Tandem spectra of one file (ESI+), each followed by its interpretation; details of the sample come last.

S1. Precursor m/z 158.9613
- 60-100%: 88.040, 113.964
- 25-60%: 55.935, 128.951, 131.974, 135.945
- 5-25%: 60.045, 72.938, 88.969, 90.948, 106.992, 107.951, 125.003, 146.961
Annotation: Reads as inorganic or metal-containing ion. Retention 29 s.

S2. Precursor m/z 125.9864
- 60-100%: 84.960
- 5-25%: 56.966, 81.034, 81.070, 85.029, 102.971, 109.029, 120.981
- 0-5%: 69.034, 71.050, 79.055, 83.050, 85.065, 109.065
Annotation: Likely calcium adduct ion: CaC3H4NO2+. Retention 37 s.

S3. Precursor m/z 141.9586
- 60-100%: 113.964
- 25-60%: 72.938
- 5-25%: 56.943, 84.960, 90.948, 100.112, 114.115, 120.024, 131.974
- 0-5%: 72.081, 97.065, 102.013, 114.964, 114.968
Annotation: Reads as inorganic or metal-containing ion. Retention 38 s.

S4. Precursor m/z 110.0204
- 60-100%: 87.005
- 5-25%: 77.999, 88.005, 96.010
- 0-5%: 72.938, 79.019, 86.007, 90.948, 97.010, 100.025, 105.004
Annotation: Likely magnesium adduct ion: MgC2H4N3O+. This scan alone may not settle the call. Retention 38 s.

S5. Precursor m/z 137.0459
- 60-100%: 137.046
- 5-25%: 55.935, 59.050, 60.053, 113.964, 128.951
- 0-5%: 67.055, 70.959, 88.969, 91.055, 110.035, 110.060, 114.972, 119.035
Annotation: Tentative composition C5H5N4O+. This scan alone may not settle the call. Retention 39 s.

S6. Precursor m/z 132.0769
- 60-100%: 74.024 [C2H4NO2+ (loss of C2H6N2)], 86.097, 90.055 [C3H8NO2+ (loss of CH2N2)], 132.077 [C4H10N3O2+ (precursor)]
- 25-60%: 72.938, 88.040 [C3H6NO2+ (loss of CH4N2)], 113.964
- 5-25%: 90.948, 116.034
- 0-5%: 87.056, 87.100, 88.005, 122.019, 125.003
Annotation: [M+H]+ of C4H9N3O2, probably Creatine, CN(CC(=O)O)C(=N)N. Retention 41 s.
Chance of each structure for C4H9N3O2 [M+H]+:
Creatine, CN(CC(=O)O)C(=N)N 84%
other 16%

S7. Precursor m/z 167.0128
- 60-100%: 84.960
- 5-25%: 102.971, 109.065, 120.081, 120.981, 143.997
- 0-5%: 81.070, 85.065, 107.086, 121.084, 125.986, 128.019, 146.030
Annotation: Likely calcium adduct ion: CaC5H7N2O2+. Retention 41 s.

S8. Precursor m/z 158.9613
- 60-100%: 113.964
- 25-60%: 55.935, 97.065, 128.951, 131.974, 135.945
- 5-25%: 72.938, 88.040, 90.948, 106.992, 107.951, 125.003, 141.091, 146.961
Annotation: Reads as inorganic or metal-containing ion. Retention 44 s.

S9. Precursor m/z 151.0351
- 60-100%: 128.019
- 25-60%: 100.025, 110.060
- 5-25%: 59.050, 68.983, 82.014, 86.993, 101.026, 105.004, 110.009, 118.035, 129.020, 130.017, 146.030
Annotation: Likely magnesium adduct ion: MgC5H7N2O2+. This scan alone may not settle the call. Retention 45 s.

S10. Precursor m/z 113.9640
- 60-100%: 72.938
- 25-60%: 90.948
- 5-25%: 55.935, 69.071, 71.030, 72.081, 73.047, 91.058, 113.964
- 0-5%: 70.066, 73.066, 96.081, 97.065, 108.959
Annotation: Likely iron adduct ion: FeC2H4NO+. Retention 48 s.

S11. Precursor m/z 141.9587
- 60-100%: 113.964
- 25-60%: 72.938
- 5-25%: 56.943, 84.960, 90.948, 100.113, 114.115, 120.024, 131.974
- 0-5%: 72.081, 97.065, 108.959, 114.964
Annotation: Reads as inorganic or metal-containing ion. Retention 48 s.

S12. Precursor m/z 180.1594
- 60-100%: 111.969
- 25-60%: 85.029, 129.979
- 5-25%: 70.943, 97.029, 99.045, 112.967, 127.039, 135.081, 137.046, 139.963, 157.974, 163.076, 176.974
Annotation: Reads as inorganic or metal-containing ion. This scan alone may not settle the call. Retention 50 s.

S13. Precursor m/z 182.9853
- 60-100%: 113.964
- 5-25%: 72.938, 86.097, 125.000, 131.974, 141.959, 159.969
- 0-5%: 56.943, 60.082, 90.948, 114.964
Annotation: Reads as inorganic or metal-containing ion. Retention 52 s.

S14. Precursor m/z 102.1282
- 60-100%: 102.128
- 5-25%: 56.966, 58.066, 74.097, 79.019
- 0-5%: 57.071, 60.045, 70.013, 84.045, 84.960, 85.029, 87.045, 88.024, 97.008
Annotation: Neutral losses: C2H4 to 74.097, C2H7N to 57.071. Retention 53 s.

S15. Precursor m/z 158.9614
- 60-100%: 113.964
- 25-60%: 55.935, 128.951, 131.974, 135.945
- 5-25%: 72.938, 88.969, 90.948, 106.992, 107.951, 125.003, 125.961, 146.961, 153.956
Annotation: Reads as inorganic or metal-containing ion. Retention 55 s.

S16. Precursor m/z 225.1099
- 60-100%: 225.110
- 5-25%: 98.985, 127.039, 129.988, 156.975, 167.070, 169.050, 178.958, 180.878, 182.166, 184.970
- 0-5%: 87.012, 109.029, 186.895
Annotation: Ion formula C10H18NaO4+; adduct and structure open. Another ion of the same compound would help confirm this. Retention 55 s.

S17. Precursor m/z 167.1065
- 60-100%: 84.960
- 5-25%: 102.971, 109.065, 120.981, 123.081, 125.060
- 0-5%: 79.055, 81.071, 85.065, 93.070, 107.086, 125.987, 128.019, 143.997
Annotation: Likely formula C10H14O2 ([M+H]+, ion C10H15O2+). Some main peaks are unassigned, so the spectrum may be mixed. Retention 58 s.

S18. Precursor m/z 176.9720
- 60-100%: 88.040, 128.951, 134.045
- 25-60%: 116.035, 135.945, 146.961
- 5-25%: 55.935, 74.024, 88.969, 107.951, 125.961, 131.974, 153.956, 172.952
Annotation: Reads as inorganic or metal-containing ion. Retention 58 s.

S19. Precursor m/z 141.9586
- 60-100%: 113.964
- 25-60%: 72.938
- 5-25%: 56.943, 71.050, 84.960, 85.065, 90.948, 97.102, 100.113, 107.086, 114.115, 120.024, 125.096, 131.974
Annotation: Likely iron adduct ion: FeC3H4NO2+. Retention 62 s.

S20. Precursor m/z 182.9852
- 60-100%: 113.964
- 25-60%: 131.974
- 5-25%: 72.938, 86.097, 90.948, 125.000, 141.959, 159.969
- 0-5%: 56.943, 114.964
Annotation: Reads as inorganic or metal-containing ion. Retention 63 s.

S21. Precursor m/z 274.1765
- 60-100%: 61.040, 169.086 [C9H13O3+ (loss of C3H11N3O)]
- 25-60%: 151.076 [C9H11O2+ (loss of C3H13N3O2)], 172.952, 193.123, 217.105, 229.117, 229.928
- 5-25%: 55.924, 72.082 [C4H10N+], 74.097 [C4H12N+], 154.942, 175.112, 213.123 [C10H17N2O3+ (loss of C2H7NO)]
Annotation: Tentative composition C12H24N3O4+. This scan alone may not settle the call. Retention 64 s.

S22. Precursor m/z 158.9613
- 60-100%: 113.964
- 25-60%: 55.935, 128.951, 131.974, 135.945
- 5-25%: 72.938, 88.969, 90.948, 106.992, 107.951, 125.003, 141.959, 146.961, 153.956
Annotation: Reads as inorganic or metal-containing ion. Retention 66 s.

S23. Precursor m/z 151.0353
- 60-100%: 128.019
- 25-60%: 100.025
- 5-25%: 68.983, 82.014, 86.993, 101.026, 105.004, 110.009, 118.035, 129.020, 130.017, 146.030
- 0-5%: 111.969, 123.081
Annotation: Likely magnesium adduct ion: MgC5H7N2O2+. Retention 67 s.

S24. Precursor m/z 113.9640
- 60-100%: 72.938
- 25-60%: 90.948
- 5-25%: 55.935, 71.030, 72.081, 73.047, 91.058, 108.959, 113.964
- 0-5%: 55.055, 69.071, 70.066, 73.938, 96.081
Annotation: Likely iron adduct ion: FeC2H4NO+. Retention 68 s.

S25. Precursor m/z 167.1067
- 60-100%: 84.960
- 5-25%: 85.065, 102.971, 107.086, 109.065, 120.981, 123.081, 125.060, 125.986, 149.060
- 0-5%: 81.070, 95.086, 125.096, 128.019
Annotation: Likely formula C10H14O2 ([M+H]+, ion C10H15O2+). Some main peaks are unassigned, so the spectrum may be mixed. Retention 69 s.

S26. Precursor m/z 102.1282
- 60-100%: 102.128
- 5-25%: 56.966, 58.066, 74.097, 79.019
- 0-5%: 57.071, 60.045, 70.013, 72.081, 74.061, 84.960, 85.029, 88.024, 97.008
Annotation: [M+H]+ of C6H15N; best candidate, uncertain: Triethylamine, CCN(CC)CC. Retention 69 s.

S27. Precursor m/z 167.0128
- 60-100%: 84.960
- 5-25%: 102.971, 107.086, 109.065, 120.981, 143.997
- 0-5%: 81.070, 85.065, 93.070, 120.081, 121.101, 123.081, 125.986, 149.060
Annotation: Reads as inorganic or metal-containing ion. Retention 71 s.

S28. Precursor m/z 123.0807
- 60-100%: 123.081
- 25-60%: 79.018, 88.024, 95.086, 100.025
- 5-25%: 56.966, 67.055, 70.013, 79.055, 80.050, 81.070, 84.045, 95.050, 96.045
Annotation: Likely formula C8H10O ([M+H]+, ion C8H11O+). Retention 71 s.

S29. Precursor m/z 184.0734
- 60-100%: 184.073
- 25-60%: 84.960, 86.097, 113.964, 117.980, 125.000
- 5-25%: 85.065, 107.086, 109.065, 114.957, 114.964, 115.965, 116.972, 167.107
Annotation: Ion formula C5H15NO4P+; adduct and structure open. Retention 71 s.

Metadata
Source: Homo sapiens
Acquired on: Q Exactive
Study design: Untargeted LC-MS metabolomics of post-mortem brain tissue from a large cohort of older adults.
Material: brain tissue
Dataset: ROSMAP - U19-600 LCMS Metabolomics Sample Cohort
